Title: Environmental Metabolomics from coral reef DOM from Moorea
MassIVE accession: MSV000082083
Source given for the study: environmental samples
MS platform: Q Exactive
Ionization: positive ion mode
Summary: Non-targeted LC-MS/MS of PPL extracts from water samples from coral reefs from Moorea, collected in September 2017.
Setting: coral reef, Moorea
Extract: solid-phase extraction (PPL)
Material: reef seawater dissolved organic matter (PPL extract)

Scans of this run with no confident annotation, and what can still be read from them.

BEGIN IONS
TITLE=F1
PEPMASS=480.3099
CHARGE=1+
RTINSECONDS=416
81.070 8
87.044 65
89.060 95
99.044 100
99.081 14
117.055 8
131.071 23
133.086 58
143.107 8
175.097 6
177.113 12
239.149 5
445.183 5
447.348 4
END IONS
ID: By mass alone: 143.107 C8H15O2+, 133.086 C6H13O3+, 131.071 C6H11O3+, 117.055 C5H9O3+, 99.081 C6H11O+, 99.044 C5H7O2+, 89.060 C4H9O2+, 87.044 C4H7O2+, 81.070 C6H9+. Possible markers: 133.086 (polyethylene glycol unit), 89.060 (polyethylene glycol unit). Tentative formulas, best first: C23H47NO7P+ (score 0.43, explains 90%). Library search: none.

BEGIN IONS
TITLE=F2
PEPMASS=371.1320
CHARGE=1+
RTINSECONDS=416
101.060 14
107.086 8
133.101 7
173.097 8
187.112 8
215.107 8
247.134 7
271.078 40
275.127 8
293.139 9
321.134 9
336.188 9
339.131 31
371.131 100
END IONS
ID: C15H24NaO9+; most likely C15H24O9 as [M+Na]+. No structure assigned. This scan alone may not settle the call. Estimated probability 0.92.
Annotated peaks: 101.060 = C5H9O2+; 107.086 = C8H11+; 133.101 = C10H13+; 173.097 = C12H13O+; 187.112 = C13H15O+; 215.107 = C14H15O2+; 271.078 = C10H16NaO7+; 371.131 = precursor

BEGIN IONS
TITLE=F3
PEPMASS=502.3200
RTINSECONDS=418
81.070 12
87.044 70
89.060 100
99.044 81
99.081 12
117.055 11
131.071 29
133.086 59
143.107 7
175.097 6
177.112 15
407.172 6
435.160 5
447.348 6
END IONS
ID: Tentative formulas, best first: C26H48NO6S+ (score 0.72, explains 84%). Under C26H48NO6S+: fragment formulas: 175.097 C8H15O4+, 143.107 C8H15O2+, 131.071 C6H11O3+, 117.055 C5H9O3+, 99.081 C6H11O+, 99.044 C5H7O2+, 87.044 C4H7O2+, 81.070 C6H9+. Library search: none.

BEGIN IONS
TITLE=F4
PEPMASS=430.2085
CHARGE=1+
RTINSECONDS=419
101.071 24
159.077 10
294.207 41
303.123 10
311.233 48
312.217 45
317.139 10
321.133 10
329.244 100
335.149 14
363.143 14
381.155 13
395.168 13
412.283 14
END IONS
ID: Ion formula C20H32NO9+; adduct and structure open. This scan alone may not settle the call.

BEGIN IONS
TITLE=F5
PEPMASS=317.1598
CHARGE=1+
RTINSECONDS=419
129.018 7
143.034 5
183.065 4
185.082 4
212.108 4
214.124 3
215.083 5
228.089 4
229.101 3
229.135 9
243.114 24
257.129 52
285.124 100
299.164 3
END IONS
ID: Likely metal adduct ion. Estimated probability 0.54.

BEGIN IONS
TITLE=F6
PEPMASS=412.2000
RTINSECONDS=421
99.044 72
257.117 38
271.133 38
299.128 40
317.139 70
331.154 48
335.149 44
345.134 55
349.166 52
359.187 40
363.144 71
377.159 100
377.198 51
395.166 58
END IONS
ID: By mass alone: 99.044 C5H7O2+. No confident formula. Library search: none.

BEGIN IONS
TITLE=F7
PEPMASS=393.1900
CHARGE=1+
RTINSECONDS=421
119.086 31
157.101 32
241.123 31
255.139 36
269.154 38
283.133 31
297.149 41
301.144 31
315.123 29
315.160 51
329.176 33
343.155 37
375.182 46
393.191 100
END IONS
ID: C21H29O7+; most likely C21H28O7 as [M+H]+. No structure assigned. Estimated probability 0.86.
Annotated peaks: 119.086 = C9H11+; 157.101 = C12H13+; 241.123 = C16H17O2+; 255.139 = C17H19O2+; 269.154 = C18H21O2+; 283.133 = C18H19O3+; 297.149 = C19H21O3+ (C2H8O4 lost); 301.144 = C18H21O4+ (C3H8O3 lost); 315.123 = C18H19O5+ (C3H10O2 lost); 315.160 = C19H23O4+ (C2H6O3 lost); 329.176 = C20H25O4+ (CH2O2 + H2O lost); 343.155 = C20H23O5+ (CH6O2 lost); 375.182 = C21H27O6+ (H2O lost); 393.191 = precursor

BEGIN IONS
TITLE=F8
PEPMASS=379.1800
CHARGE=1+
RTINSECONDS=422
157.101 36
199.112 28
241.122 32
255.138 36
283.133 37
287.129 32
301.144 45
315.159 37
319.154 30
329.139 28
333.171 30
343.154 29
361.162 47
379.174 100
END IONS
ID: Probably not a sample metabolite as such: calcium adduct ion, CaC16H34NO4Cl+. Estimated probability 0.55.
